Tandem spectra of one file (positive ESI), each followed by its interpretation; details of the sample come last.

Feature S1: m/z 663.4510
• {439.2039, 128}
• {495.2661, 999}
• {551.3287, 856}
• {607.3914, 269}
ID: [M+H]+ of C42H63O4P; probably Tris(2,4-di-tert-butylphenyl)phosphate, CC(C)(C)c1ccc(OP(=O)(Oc2ccc(C(C)(C)C)cc2C(C)(C)C)Oc2ccc(C(C)(C)C)cc2C(C)(C)C)c(C(C)(C)C)c1 or a near isomer. Class: Organic phosphoric acids and derivatives. Confidence 0.75. Elutes at 58.7 min.
Chance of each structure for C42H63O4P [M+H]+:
  Tris(2,4-di-tert-butylphenyl)phosphate, CC(C)(C)c1ccc(OP(=O)(Oc2ccc(C(C)(C)C)cc2C(C)(C)C)Oc2ccc(C(C)(C)C)cc2C(C)(C)C)c(C(C)(C)C)c1 (40%)
  tris(3,5-ditert-butylphenyl) phosphate, CC(C)(C)c1cc(OP(=O)(Oc2cc(C(C)(C)C)cc(C(C)(C)C)c2)Oc2cc(C(C)(C)C)cc(C(C)(C)C)c2)cc(C(C)(C)C)c1 (4%)
  other (56%)
Annotated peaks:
  607.3914: C38H56O4P+ loss of C4H8
  551.3287: C34H48O4P+ loss of C8H16
  495.2661: C30H40O4P+ loss of C12H24
  439.2039: C26H32O4P+

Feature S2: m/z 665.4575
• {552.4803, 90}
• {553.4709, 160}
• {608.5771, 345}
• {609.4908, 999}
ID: Ion formula probably C42H64O4P+. The selected precursor is its M+2 isotope peak. Elutes at 58.7 min.

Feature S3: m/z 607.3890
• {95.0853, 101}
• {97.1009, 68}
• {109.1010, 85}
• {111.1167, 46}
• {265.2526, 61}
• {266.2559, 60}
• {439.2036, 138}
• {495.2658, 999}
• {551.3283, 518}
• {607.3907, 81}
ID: Likely formula C38H55O4P ([M+H]+, ion C38H56O4P+). Confidence 0.81. Elutes at 58.7 min.
Chance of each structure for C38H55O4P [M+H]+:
  CC(C)(C)c1ccc(OP(=O)(Oc2ccc(C(C)(C)C)cc2C(C)(C)C)Oc2ccc(C(C)(C)C)cc2C(C)(C)C)cc1 (in silico) (15%)
  (2-tert-butylphenyl) bis(2,4-ditert-butylphenyl) phosphate, CC(C)(C)c1ccc(OP(=O)(Oc2ccccc2C(C)(C)C)Oc2ccc(C(C)(C)C)cc2C(C)(C)C)c(C(C)(C)C)c1 (6%)
  other (79%)
Annotated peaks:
  607.3907: C38H56O4P+ precursor
  551.3283: C34H48O4P+ loss of C4H8
  495.2658: C30H40O4P+ loss of C8H16
  439.2036: C26H32O4P+ loss of C12H24
  265.2526: C18H33O+
  111.1167: C8H15+
  109.1010: C8H13+
  97.1009: C7H13+
  95.0853: C7H11+

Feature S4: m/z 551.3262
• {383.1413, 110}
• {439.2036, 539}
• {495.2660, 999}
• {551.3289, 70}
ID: Likely formula C34H47O4P ([M+H]+, ion C34H48O4P+). Confidence 0.75. Elutes at 58.8 min.
Chance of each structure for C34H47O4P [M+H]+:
  bis(2,4-ditert-butylphenyl) phenyl phosphate, CC(C)(C)c1ccc(OP(=O)(Oc2ccccc2)Oc2ccc(C(C)(C)C)cc2C(C)(C)C)c(C(C)(C)C)c1 (28%)
  CC(C)(C)c1ccc(OP(=O)(Oc2ccc(C(C)(C)C)cc2)Oc2ccc(C(C)(C)C)cc2C(C)(C)C)cc1 (in silico) (3%)
  other (69%)
Annotated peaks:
  551.3289: C34H48O4P+ precursor
  495.2660: C30H40O4P+ loss of C4H8
  439.2036: C26H32O4P+ loss of C8H16
  383.1413: C22H24O4P+ loss of C12H24

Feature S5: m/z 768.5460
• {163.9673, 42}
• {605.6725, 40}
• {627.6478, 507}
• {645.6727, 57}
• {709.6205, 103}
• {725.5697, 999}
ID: Composition C41H80NNaO8P+; not identified further. This scan alone may not settle the call. Much of the strong signal is not assigned to this ion. Elutes at 58.8 min.

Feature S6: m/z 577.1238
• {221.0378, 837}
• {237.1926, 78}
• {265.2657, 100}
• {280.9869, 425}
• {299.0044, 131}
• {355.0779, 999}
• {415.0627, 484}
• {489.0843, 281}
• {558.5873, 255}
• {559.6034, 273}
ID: Likely siloxane background ion. This scan alone may not settle the call. Confidence 0.93. Elutes at 58.8 min.

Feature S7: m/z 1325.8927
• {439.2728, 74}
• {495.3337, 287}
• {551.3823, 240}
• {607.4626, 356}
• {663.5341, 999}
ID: Ion formula probably C84H127O8P2+. This ion alone may not settle the call. Much of the strong signal is not assigned to this ion. Elutes at 58.8 min.

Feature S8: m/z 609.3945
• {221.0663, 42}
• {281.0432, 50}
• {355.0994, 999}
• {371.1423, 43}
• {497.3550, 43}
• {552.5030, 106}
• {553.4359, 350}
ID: Ion formula probably C38H56O4P+. The selected precursor is its M+2 isotope peak. Elutes at 58.9 min.

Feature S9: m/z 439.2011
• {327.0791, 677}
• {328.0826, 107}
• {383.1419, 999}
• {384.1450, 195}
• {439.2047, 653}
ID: Likely formula C26H31O4P ([M+H]+, ion C26H32O4P+). Confidence 0.78. Elutes at 58.9 min.
Chance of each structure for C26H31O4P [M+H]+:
  bis(4-tert-butylphenyl) phenyl phosphate, CC(C)(C)c1ccc(OP(=O)(Oc2ccccc2)Oc2ccc(C(C)(C)C)cc2)cc1 (30%)
  bis(2-tert-butylphenyl) phenyl phosphate, CC(C)(C)c1ccccc1OP(=O)(Oc1ccccc1)Oc1ccccc1C(C)(C)C (12%)
  (2,4-ditert-butylphenyl) diphenyl phosphate, CC(C)(C)c1ccc(OP(=O)(Oc2ccccc2)Oc2ccccc2)c(C(C)(C)C)c1 (3%)
  other (55%)
Annotated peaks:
  439.2047: C26H32O4P+ precursor
  383.1419: C22H24O4P+ loss of C4H8
  327.0791: C18H16O4P+ loss of C8H16

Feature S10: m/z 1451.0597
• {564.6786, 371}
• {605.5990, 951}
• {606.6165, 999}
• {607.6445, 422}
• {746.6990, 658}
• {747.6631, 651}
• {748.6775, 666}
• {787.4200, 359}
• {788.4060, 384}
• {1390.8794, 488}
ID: Ion formula probably C79H154NO17P2+. This scan alone may not settle the call. Much of the strong signal is not assigned to this ion. Elutes at 58.9 min.

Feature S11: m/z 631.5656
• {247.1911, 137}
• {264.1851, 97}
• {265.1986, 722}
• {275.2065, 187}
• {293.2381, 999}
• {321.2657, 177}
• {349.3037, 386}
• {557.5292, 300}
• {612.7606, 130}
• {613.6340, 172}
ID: Composition C41H75O4+; not identified further. This scan alone may not settle the call. Much of the strong signal is not assigned to this ion. Elutes at 59.1 min.

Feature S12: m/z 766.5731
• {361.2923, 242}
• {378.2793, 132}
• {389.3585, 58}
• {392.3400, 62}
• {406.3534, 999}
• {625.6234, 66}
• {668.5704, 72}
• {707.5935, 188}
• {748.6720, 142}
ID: Ion formula probably C44H81NO7P+. Elutes at 59.2 min.

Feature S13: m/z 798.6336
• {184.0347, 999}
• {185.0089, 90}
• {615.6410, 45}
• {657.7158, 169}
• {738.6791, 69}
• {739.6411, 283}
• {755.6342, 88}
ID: Composition C46H89NO7P+; not identified further. This scan alone may not settle the call. Much of the strong signal is not assigned to this ion. Elutes at 59.2 min.

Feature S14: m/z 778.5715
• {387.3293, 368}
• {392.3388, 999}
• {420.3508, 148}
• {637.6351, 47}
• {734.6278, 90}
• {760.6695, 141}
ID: Composition C45H81NO7P+; not identified further. This scan alone may not settle the call. Elutes at 59.2 min.

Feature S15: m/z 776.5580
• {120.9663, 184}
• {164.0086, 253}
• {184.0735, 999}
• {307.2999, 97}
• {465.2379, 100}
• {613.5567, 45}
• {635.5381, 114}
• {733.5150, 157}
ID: Ion formula probably C43H80NNaO7P+. Confidence 0.54. Elutes at 59.2 min.
Annotated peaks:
  733.5150: C41H75NaO7P+ loss of C2H5N
  613.5567: C41H73O3+ loss of C2H7NNaO4P
  465.2379: C23H39NaO6P+
  307.2999: C21H39O+
  164.0086: C2H8NNaO4P+

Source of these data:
Organism or sample type: Homo sapiens
Acquired on: LTQ Orbitrap Velos
Study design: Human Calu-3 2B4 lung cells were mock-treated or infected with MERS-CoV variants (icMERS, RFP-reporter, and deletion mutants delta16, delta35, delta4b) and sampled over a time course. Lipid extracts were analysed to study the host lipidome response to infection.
Material: Calu-3 2B4 cells
Time: 0 hours
Method: lipidomics, positive mode
Treatment: icMERS-CoV infection
Dataset: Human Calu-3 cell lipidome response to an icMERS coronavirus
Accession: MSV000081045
